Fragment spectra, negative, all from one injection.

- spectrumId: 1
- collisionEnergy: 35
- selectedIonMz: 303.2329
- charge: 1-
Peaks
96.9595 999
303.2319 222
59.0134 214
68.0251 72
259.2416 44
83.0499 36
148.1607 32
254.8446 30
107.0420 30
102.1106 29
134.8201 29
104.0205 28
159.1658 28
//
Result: Composition C20H31O2-; not identified further. Some main peaks are unassigned, so the spectrum may be mixed. Retention 67 s.

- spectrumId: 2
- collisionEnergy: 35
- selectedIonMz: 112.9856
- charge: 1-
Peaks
68.9953 999 (CF3- (loss of CO2))
40.0189 38
41.0029 15
112.9850 12 (C2F3O2- precursor)
//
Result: [M-H]- of C2HF3O2; a weak lead is Trifluoroacetic acid, O=C(O)C(F)(F)F or something close to it. Likely class: Carboxylic acids and derivatives. Retention 68 s.
Chance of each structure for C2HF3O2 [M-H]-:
Trifluoroacetic acid, O=C(O)C(F)(F)F, p=0.49
something else, p=0.51

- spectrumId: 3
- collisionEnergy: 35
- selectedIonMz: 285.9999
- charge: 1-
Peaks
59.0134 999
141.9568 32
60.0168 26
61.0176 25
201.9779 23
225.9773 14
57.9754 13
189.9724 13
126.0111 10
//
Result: Tentative formulas, best first: C6H10ClN3O6P-, score 0.20; C5H10N3O7P2-, score 0.15. Low-mass fragments fit 59.0134 C2H3O2-. Retention 68 s.

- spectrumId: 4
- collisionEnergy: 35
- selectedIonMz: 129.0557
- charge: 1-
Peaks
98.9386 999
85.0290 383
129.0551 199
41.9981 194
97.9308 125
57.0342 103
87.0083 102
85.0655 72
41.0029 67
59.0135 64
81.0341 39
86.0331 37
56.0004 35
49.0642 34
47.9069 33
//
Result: Composition C6H9O3-; not identified further. Some main peaks are unassigned, so the spectrum may be mixed. Retention 68 s.

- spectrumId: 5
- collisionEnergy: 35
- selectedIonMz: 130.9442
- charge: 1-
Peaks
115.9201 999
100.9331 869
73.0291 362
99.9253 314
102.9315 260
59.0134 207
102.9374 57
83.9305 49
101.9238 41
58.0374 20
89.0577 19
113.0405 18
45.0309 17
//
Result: Reads as inorganic or metal-containing ion. Retention 68 s.

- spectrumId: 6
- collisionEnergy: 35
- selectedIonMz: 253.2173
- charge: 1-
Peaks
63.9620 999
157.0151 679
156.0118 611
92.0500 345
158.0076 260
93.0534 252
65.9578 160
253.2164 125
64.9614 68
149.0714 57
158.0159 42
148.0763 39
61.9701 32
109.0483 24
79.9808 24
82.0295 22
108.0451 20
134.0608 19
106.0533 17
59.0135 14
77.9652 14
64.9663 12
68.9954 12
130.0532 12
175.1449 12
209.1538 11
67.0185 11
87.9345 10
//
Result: Composition C16H29O2-; not identified further. Some main peaks are unassigned, so the spectrum may be mixed. The spectrum may be mixed. Retention 68 s.

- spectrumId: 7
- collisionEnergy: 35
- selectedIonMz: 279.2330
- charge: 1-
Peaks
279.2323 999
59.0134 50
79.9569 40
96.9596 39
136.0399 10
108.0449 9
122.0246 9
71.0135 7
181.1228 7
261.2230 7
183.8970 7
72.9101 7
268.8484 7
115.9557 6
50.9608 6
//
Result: Tentatively the lipid FA 18:2 (C18H32O2, [M-H]-). Retention 69 s.

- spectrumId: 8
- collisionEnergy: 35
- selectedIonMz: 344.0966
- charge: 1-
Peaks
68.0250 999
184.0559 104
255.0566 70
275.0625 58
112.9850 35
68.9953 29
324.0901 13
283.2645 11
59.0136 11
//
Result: Tentative formulas, best first: C18H16ClFN3O-, score 0.38. Low-mass fragments fit 68.0250 C2H2N3-. Retention 69 s.

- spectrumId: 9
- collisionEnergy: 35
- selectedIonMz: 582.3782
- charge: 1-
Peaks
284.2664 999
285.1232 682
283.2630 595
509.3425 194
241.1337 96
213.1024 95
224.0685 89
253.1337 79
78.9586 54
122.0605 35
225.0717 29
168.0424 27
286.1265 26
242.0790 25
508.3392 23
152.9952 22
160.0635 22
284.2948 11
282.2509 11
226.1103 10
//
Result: Composition C28H57NO9P-; not identified further. Retention 69 s.

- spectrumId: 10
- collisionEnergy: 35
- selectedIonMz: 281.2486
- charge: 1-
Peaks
281.2480 999 (C18H33O2- precursor)
59.0136 11 (C2H3O2-)
96.9598 9
237.1840 7 (C15H25O2- (loss of C3H8))
//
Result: Likely formula C18H34O2 ([M-H]-, ion C18H33O2-). Retention 70 s.

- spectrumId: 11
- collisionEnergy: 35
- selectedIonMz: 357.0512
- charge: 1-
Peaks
61.9879 999
198.0222 51 (C8H8NO3S- (loss of C4H5N3O4))
134.0605 33
//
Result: Ion formula probably C12H13N4O7S-. Retention 71 s.

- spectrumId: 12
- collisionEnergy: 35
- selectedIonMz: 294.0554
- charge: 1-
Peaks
134.0605 999 (C8H8NO- (loss of C4H4N2O3S))
198.0221 756 (C8H8NO3S- (loss of C4H4N2O))
92.0501 142 (C6H6N-)
150.0553 71 (C8H8NO2- (loss of C4H4N2O2S))
294.0543 27 (C12H12N3O4S- precursor)
63.9620 15
//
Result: [M-H]- of C12H13N3O4S; best candidate, uncertain: Acetyl-sulfamethoxazole, CC(=O)Nc1ccc(S(=O)(=O)Nc2cc(C)on2)cc1. Likely class: Benzene and substituted derivatives. Retention 71 s.
Chance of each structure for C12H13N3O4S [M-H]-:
Acetyl-sulfamethoxazole, CC(=O)Nc1ccc(S(=O)(=O)Nc2cc(C)on2)cc1, p=0.53
something else, p=0.47

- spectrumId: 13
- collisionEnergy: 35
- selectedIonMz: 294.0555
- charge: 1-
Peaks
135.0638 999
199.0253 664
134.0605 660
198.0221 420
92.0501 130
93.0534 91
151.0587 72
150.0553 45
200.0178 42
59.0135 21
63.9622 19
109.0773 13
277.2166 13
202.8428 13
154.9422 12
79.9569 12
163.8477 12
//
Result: Composition C12H12N3O4S-; not identified further. Retention 71 s.

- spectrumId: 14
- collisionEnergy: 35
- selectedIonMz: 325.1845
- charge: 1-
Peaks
183.0113 999 (C8H7O3S- (loss of C10H22))
325.1833 830 (C18H29O3S- precursor)
184.0192 187 (C8H8O3S-•)
197.0269 105 (C9H9O3S- (loss of C9H20))
198.0349 48
79.9570 35
59.0134 33
170.0036 31
119.0496 20
211.0424 12
225.0582 10
//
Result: [M-H]- of C18H30O3S; a weak lead is 4-dodecan-6-ylbenzenesulfonic acid, CCCCCCC(CCCCC)c1ccc(S(=O)(=O)O)cc1 or something close to it. Likely class: Benzene and substituted derivatives. Retention 71 s.
Chance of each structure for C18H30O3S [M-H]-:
4-dodecan-3-ylbenzenesulfonic acid, CCCCCCCCCC(CC)c1ccc(S(=O)(=O)O)cc1, p=0.30
4-dodecan-2-ylbenzenesulfonic acid, CCCCCCCCCCC(C)c1ccc(S(=O)(=O)O)cc1, p=0.09
4-dodecan-6-ylbenzenesulfonic acid, CCCCCCC(CCCCC)c1ccc(S(=O)(=O)O)cc1, p=0.03
4-(4,6,8-trimethylnonan-3-yl)benzenesulfonic acid, CCC(c1ccc(S(=O)(=O)O)cc1)C(C)CC(C)CC(C)C, p=0.03
something else, p=0.55

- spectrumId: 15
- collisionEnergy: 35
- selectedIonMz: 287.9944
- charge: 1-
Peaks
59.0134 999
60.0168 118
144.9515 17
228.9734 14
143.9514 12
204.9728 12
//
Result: Tentative formulas, best first: C8H8N3O5P2-, score 0.39. Low-mass fragments fit 59.0134 C2H3O2-. Retention 72 s.

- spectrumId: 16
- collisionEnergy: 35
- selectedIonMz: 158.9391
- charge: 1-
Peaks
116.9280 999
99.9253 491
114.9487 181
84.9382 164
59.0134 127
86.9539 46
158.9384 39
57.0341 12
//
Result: Reads as inorganic or metal-containing ion. Retention 72 s.

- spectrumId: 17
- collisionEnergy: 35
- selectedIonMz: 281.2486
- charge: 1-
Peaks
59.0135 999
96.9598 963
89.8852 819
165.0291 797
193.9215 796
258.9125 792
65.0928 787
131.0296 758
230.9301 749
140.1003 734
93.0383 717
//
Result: Ion formula probably C18H33O2-. Some main peaks are unassigned, so the spectrum may be mixed. Retention 72 s.

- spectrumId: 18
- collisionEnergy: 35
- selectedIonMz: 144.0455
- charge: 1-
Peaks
144.0448 999 (C9H6NO- precursor)
61.9879 89
116.0500 61 (C8H6N- (loss of CO))
126.0342 43
65.9981 28 (C3NO- (loss of C6H6))
57.9753 24
115.0422 19 (C8H5N-•)
41.9981 18 (CNO- (loss of C8H6))
41.0029 17 (C2HO- (loss of C7H5N))
117.0340 12 (C8H5O- (loss of HCN))
142.0299 6
92.0737 5
59.0134 5
44.0397 5
//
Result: Composition C9H6NO-; not identified further. Retention 72 s.

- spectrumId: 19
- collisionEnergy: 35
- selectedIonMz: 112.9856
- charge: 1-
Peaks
68.9953 999 (CF3- (loss of CO2))
40.0189 37
112.9851 12 (C2F3O2- precursor)
41.0029 11
//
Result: [M-H]- of C2HF3O2; a weak lead is Trifluoroacetic acid, O=C(O)C(F)(F)F or something close to it. Likely class: Carboxylic acids and derivatives. Retention 72 s.
Chance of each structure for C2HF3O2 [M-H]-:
Trifluoroacetic acid, O=C(O)C(F)(F)F, p=0.49
something else, p=0.51

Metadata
Organism: Homo sapiens
Mass spectrometer: Thermo Orbitrap Fusion Lumos Tribrid
Study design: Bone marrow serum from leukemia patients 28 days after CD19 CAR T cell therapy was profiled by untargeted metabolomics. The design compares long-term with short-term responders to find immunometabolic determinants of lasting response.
Run details: method: HILIC negative; clinical group: leukemia, short-term responder to CD19 CAR T therapy; time: day 28 after CAR T infusion; treatment: CD19 CAR T cell therapy; material: bone marrow serum
Dataset: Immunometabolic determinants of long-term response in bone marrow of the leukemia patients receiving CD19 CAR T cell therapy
